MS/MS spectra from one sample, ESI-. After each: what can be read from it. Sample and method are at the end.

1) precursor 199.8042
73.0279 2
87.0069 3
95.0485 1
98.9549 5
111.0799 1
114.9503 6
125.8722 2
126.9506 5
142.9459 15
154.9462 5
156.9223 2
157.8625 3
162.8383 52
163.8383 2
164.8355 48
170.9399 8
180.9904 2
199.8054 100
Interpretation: Likely inorganic or metal-containing ion. Eluted at 353 s. CE 30.

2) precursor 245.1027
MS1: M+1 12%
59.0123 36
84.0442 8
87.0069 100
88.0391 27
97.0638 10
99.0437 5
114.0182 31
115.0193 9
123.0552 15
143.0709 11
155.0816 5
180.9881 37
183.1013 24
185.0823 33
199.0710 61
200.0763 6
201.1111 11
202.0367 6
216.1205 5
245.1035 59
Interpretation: Neutral losses: CO2 to 201.1111. No confident formula. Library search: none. Eluted at 355 s. CE 30.

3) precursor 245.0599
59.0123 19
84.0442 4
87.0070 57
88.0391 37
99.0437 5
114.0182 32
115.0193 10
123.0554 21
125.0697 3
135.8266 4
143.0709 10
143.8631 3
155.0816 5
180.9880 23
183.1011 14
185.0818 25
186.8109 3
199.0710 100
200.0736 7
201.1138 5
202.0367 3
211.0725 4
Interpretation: No confident formula. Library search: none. Eluted at 356 s. CE 30.

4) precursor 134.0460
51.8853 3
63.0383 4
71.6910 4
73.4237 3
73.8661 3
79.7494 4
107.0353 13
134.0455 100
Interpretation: Best ion formula, uncertain: C4H8NO4-. This scan alone may not settle the call. Eluted at 357 s. CE 30.

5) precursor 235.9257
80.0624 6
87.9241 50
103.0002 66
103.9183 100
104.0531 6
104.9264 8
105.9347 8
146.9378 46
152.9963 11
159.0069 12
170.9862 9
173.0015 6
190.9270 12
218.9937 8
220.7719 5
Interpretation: Likely inorganic or metal-containing ion. Eluted at 358 s. CE 30.

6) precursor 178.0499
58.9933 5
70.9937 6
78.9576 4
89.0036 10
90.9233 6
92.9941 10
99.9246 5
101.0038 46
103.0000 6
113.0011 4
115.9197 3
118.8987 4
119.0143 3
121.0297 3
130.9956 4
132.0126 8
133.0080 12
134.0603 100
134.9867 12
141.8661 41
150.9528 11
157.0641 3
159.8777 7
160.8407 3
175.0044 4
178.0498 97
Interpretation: C9H8NO3-; most likely C9H9NO3 as [M-H]-. No structure assigned. Eluted at 359 s. CE 30.

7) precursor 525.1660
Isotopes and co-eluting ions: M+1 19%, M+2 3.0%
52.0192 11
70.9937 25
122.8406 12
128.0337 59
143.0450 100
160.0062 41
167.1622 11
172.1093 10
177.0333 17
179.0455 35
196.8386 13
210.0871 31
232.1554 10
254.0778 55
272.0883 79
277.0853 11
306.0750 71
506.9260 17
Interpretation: Tentative formulas, best first: C22H29N4O9S- (score 0.10, explains 80%). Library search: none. Eluted at 360 s. CE 30.

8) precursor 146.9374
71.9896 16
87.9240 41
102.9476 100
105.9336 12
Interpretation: Probably not a sample metabolite as such: iron adduct ion, FeC2H3O4-. Eluted at 363 s. CE 30.

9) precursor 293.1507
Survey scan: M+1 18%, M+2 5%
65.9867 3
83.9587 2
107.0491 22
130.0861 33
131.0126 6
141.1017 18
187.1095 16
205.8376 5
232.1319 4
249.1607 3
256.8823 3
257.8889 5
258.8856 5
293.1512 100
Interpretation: Tentative formulas, best first: C15H21N2O4- (score 0.70, explains 52%). Top candidate: [M-H]- of C15H22N2O4. If C15H21N2O4-: assigned ions: 232.1319 C14H18NO2-, 141.1017 C7H13N2O-, 130.0861 C6H12NO2-, 107.0491 C7H7O-. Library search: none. Eluted at 367 s. CE 30.

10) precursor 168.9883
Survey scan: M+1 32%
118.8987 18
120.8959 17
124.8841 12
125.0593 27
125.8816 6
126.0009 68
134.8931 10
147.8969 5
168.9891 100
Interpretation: Likely inorganic or metal-containing ion. This scan alone may not settle the call. Eluted at 368 s. CE 30.

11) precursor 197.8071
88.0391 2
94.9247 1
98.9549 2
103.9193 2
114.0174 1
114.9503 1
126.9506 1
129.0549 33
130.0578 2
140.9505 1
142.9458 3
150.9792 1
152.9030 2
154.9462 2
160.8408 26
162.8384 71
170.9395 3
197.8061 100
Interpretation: Likely inorganic or metal-containing ion. Eluted at 371 s. CE 30.

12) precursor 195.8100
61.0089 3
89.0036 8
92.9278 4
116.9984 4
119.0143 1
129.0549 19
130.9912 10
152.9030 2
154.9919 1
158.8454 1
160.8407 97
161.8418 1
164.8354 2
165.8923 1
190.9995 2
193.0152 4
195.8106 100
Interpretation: Likely inorganic or metal-containing ion. The spectrum may be mixed. Eluted at 371 s. CE 30.

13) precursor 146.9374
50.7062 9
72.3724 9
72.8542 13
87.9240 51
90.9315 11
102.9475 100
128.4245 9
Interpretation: Likely inorganic or metal-containing ion. This scan alone may not settle the call. Eluted at 373 s. CE 30.

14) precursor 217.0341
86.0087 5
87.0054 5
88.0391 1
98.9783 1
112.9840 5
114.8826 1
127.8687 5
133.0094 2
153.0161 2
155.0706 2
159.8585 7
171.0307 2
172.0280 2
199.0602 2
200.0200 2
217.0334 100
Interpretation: Neutral losses: CH2O2 + H2O to 153.0161. No confident formula. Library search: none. Eluted at 376 s. CE 30.

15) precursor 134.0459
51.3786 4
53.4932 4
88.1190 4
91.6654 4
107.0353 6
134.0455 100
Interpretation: The ion is C4H8NO4-. This scan alone may not settle the call. Eluted at 378 s. CE 30.

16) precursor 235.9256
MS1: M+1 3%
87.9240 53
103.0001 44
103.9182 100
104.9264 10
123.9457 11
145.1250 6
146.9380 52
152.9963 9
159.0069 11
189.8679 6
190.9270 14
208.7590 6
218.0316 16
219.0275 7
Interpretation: Likely inorganic or metal-containing ion. Eluted at 379 s. CE 30.

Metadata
Source: Homo sapiens
Mass spectrometer: Agilent 6545 QTOF
Study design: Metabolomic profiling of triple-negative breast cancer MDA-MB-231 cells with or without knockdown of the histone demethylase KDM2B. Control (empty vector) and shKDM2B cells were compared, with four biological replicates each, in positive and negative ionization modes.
Extract: 80% methanol
Genotype: control (empty vector)
Material: breast cancer cells
Strain: MDA-MB-231
Sample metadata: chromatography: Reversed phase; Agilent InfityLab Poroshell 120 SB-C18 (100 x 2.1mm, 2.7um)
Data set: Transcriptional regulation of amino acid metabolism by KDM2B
